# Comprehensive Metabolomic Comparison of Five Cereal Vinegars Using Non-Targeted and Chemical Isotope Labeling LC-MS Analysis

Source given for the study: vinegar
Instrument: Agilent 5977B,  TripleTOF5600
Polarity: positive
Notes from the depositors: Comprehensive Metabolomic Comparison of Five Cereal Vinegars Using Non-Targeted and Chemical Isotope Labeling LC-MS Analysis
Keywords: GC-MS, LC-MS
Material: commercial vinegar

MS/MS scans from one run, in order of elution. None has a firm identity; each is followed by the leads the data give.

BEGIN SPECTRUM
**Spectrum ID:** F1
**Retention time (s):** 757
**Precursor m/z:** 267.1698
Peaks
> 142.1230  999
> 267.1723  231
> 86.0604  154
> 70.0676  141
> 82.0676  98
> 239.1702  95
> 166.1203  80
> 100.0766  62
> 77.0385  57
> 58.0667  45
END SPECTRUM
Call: Tentative composition C14H23N2O3+. The call may need more than this one scan. (p = 0.58).
Peaks:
  267.1723 C14H23N2O3+ precursor
  142.1230 C8H16NO+
  100.0766 C5H10NO+
  86.0604 C4H8NO+
  77.0385 C6H5+

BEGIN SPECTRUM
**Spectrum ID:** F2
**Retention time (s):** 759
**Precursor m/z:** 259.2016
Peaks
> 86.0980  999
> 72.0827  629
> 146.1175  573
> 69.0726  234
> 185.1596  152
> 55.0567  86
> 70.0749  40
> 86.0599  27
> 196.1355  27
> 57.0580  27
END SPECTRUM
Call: Tentative composition C13H27N2O3+. This scan alone may not settle the call. Some main peaks are unassigned, so the spectrum may be mixed.

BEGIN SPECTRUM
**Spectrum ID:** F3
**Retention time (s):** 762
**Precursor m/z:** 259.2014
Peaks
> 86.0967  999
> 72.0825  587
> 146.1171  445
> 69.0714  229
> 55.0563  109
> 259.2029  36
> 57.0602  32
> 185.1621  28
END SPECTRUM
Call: C13H27N2O3+; most likely C13H26N2O3 as [M+H]+. No structure assigned. Class: Carboxylic acids and derivatives. This scan alone may not settle the call. (p = 0.85).
Peaks:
  259.2029 C13H27N2O3+ precursor
  146.1171 C7H16NO2+
  86.0967 C5H12N+
Ranked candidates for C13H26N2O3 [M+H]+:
  CCC(C)C(NC(=O)C(N)CC(C)C)C(=O)OC (in silico) (0.09)
  Leu-leu-ome, COC(=O)C(CC(C)C)NC(=O)C(N)CC(C)C (0.04)
  something else (0.87)

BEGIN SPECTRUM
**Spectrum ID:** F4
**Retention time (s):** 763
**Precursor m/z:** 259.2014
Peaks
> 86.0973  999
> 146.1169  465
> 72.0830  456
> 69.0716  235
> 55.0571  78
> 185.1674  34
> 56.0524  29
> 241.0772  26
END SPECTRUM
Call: C13H27N2O3+; most likely C13H26N2O3 as [M+H]+. No structure assigned. Class: Carboxylic acids and derivatives. This scan alone may not settle the call. (p = 0.86).
Peaks:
  146.1169 C7H16NO2+
  86.0973 C5H12N+
Ranked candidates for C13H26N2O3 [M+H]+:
  CCC(C)C(NC(=O)C(N)CC(C)C)C(=O)OC (in silico) (0.09)
  Leu-leu-ome, COC(=O)C(CC(C)C)NC(=O)C(N)CC(C)C (0.04)
  something else (0.87)

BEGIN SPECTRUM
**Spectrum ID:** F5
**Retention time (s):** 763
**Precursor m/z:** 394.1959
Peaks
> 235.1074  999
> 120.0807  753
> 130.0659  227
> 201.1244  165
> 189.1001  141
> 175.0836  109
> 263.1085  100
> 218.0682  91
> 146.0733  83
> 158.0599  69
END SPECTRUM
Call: C19H28N3O6+; most likely C19H27N3O6 as [M+H]+. No structure assigned. Class: Polypeptides. (p = 0.94).
Peaks:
  263.1085 C18H15O2+
  235.1074 C12H15N2O3+
  201.1244 C9H17N2O3+
  158.0599 C10H8NO+
  130.0659 C9H8N+
  120.0807 C8H10N+
Ranked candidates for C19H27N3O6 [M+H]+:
  Asp-Phe-Leu, CC(C)CC(NC(=O)C(Cc1ccccc1)NC(=O)C(N)CC(=O)O)C(=O)O (0.30)
  Asp-Phe-Ile, CCC(C)C(NC(=O)C(Cc1ccccc1)NC(=O)C(N)CC(=O)O)C(=O)O (0.18)
  something else (0.52)

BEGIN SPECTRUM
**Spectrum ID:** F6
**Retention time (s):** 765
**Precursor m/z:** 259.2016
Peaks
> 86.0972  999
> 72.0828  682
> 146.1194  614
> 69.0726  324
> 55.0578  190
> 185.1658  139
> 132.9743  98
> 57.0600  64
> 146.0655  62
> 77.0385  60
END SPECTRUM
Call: Ion formula C13H27N2O3+; adduct and structure open. This scan alone may not settle the call. Some main peaks are unassigned, so the spectrum may be mixed.

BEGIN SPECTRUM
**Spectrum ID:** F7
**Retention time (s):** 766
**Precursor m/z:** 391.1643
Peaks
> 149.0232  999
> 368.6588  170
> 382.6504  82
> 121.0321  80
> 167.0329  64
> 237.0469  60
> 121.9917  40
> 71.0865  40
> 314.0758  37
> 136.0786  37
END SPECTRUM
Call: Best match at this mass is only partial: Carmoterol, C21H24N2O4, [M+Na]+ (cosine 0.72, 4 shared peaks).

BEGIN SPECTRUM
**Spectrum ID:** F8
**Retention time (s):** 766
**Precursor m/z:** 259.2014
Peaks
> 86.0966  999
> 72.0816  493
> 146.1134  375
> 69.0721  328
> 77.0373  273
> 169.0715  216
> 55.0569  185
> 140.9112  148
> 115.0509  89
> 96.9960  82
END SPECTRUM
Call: Ion formula C13H27N2O3+; adduct and structure open. This scan alone may not settle the call.

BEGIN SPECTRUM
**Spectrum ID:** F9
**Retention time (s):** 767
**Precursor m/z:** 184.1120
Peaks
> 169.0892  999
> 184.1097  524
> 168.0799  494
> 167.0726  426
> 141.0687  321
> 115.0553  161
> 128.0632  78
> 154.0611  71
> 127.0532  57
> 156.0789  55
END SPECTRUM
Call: Ranked ion formulas (unconfirmed): C13H14N+ 0.92. Top candidate: [M+H]+ of C13H13N. Under C13H14N+: peaks explained: 168.0799 C12H10N+, 115.0553 C9H7+.

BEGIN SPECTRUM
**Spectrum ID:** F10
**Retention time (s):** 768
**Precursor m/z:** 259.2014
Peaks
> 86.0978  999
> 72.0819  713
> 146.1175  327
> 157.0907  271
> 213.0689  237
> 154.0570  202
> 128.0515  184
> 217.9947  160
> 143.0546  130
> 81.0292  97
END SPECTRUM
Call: C13H27N2O3+; most likely C13H26N2O3 as [M+H]+. No structure assigned.

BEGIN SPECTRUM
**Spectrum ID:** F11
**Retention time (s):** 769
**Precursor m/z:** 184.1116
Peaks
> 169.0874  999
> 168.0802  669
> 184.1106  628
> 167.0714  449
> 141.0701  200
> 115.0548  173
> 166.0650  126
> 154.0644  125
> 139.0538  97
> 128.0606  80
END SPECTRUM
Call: Fragments with one fitting formula: 141.0701 C11H9+, 115.0548 C9H7+.

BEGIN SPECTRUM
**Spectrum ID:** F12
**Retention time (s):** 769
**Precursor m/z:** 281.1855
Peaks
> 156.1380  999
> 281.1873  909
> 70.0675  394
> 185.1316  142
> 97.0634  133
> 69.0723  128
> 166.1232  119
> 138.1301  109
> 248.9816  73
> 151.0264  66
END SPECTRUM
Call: Tentative composition C15H25N2O3+. This scan alone may not settle the call. (p = 0.71).
Peaks:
  281.1873 C15H25N2O3+ precursor
  185.1316 C14H17+ (CH8N2O3 lost)
  166.1232 C10H16NO+
  156.1380 C9H18NO+

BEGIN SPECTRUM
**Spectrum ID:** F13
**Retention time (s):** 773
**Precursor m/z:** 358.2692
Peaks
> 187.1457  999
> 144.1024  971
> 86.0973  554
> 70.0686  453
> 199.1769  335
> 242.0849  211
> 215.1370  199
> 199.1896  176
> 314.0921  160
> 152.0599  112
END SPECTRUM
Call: Tentative composition C18H36N3O4+. This scan alone may not settle the call. (p = 0.76).
Peaks:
  187.1457 C9H19N2O2+
  144.1024 C7H14NO2+
  86.0973 C5H12N+
Ranked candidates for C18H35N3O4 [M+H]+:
  Ile-Ile-Ile, CCC(C)C(N)C(=O)NC(C(=O)NC(C(=O)O)C(C)CC)C(C)CC (0.09)
  Leu-leu-leu, CC(C)CC(N)C(=O)NC(CC(C)C)C(=O)NC(CC(C)C)C(=O)O (0.08)
  Ile-Leu-Leu, CCC(C)C(N)C(=O)NC(CC(C)C)C(=O)NC(CC(C)C)C(=O)O (0.06)
  Ile-Ile-Leu, CCC(C)C(N)C(=O)NC(C(=O)NC(CC(C)C)C(=O)O)C(C)CC (0.03)
  Leu-Ile-Ile, CCC(C)C(NC(=O)C(NC(=O)C(N)CC(C)C)C(C)CC)C(=O)O (0.03)
  something else (0.71)

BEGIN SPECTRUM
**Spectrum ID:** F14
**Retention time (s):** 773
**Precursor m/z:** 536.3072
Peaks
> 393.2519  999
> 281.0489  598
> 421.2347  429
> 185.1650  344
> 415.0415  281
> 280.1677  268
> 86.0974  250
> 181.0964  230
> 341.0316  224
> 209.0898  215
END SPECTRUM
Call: C26H42N5O7+; most likely C26H41N5O7 as [M+H]+. No structure assigned. This scan alone may not settle the call. (p = 0.73).
Peaks:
  421.2347 C22H33N2O6+
  185.1650 C10H21N2O+
  86.0974 C5H12N+

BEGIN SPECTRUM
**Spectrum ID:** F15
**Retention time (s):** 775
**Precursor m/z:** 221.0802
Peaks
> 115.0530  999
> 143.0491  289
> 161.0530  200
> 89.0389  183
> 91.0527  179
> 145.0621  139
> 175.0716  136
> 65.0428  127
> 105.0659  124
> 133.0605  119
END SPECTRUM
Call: Neutral losses: C5H8O4 to 89.0389. Fragments with one fitting formula: 105.0659 C3H9N2O2+, 89.0389 C7H5+.

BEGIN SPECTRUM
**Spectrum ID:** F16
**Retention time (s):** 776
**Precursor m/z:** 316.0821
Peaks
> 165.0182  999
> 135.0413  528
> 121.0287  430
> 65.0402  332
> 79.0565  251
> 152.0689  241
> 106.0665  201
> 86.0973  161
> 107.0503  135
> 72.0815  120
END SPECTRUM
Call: Ion formula C16H14NO6+; adduct and structure open.

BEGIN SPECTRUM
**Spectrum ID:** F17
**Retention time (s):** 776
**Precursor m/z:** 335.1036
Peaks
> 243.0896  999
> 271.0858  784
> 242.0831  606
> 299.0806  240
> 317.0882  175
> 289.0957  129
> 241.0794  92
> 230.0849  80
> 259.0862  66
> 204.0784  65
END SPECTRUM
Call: C19H15N2O4+; most likely C19H14N2O4 as [M+H]+. No structure assigned. (p = 0.95).
Peaks:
  299.0806 C19H11N2O2+ (2 H2O lost)
  289.0957 C18H13N2O2+ (CH2O2 lost)
  271.0858 C18H11N2O+ (CH2O2 + H2O lost)
  259.0862 C17H11N2O+ (C2H4O3 lost)
  242.0831 C14H12NO3+ (C5H3NO lost)

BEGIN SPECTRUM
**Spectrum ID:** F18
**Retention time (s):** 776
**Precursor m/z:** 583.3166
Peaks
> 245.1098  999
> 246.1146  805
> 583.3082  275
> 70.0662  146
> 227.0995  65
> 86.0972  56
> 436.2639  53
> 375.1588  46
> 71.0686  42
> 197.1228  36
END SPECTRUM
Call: Fragments with one fitting formula: 86.0972 C5H12N+, 70.0662 C4H8N+.

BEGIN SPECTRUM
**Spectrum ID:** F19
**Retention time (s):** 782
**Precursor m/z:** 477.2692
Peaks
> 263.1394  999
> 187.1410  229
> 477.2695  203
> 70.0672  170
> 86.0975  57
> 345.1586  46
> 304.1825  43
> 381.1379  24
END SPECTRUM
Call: C24H37N4O6+; most likely C24H36N4O6 as [M+H]+. No structure assigned. (p = 0.84).
Peaks:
  477.2695 C24H37N4O6+ precursor
  263.1394 C14H19N2O3+
  86.0975 C5H12N+
Ranked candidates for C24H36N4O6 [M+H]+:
  CCC(C)C(NC(=O)C(N)C(C)O)C(=O)N1CCCC1C(=O)NC(Cc1ccccc1)C(=O)O (in silico) (0.12)
  CC(C)CC(NC(=O)C(N)C(C)O)C(=O)N1CCCC1C(=O)NC(Cc1ccccc1)C(=O)O (in silico) (0.07)
  something else (0.81)

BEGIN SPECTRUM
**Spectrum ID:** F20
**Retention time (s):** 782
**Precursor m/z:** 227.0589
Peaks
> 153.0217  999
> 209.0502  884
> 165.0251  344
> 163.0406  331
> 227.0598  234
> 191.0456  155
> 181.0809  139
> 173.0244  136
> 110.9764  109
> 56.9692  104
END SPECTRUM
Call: Tentative composition C8H11N4O2S+.

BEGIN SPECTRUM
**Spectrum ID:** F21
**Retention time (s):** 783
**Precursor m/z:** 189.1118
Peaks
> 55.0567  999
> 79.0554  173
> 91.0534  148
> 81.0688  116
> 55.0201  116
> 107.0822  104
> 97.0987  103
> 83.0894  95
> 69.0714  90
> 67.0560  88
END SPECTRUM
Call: Ion formula C9H17O4+; adduct and structure open. This scan alone may not settle the call. Some main peaks are unassigned, so the spectrum may be mixed.

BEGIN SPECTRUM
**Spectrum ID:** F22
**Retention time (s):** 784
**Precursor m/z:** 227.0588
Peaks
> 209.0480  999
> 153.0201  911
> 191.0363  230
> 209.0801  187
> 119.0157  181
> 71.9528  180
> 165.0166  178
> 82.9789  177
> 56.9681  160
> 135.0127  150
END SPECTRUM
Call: Likely calcium adduct ion: CaC9H15O4+. This scan alone may not settle the call. (p = 0.84)

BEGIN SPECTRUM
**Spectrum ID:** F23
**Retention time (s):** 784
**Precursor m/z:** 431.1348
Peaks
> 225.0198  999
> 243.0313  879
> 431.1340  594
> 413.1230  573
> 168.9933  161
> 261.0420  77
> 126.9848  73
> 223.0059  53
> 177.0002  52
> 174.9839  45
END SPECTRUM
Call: Likely iron adduct ion: FeC18H31O8+. (p = 0.52)

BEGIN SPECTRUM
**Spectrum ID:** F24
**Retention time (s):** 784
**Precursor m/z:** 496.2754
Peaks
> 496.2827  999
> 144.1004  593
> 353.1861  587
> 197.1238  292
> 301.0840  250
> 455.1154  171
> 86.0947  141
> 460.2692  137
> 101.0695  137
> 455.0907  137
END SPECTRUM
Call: Unknown.

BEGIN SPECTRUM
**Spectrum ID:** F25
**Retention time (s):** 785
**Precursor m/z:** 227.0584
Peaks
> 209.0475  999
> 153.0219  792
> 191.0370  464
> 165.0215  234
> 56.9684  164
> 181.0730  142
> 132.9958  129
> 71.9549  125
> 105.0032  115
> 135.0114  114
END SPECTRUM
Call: Likely calcium adduct ion: CaC9H15O4+. (p = 0.86)

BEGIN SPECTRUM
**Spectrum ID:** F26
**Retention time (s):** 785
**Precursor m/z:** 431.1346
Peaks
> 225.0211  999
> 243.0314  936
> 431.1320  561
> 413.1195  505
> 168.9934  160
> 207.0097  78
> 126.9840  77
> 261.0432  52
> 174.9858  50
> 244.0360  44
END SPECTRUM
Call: Likely iron adduct ion: FeC18H31O8+. (p = 0.52)

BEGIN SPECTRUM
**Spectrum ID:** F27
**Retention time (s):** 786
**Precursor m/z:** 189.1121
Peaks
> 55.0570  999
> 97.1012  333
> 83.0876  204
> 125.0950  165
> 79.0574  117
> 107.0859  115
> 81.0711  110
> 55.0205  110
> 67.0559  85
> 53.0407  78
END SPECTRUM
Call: Ion formula C9H17O4+; adduct and structure open. This scan alone may not settle the call. Some main peaks are unassigned, so the spectrum may be mixed.

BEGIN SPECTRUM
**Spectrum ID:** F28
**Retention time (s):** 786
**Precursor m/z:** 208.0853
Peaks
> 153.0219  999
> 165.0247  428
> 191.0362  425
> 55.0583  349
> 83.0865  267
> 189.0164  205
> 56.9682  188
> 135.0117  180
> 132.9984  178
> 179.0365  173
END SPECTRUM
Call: No annotation.

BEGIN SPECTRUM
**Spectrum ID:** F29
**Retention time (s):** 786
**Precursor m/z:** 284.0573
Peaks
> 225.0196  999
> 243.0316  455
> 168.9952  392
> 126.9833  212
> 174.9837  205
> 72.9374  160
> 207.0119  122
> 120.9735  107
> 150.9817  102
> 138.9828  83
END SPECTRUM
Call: Ranked ion formulas (unconfirmed): C10H13F3NO3S+ 0.28.

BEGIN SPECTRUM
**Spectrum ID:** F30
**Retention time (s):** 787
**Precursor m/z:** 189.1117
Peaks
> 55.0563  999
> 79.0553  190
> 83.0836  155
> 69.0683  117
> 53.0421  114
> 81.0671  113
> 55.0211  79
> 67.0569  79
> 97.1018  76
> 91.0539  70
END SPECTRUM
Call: Ion formula C9H17O4+; adduct and structure open. This scan alone may not settle the call. Some main peaks are unassigned, so the spectrum may be mixed.
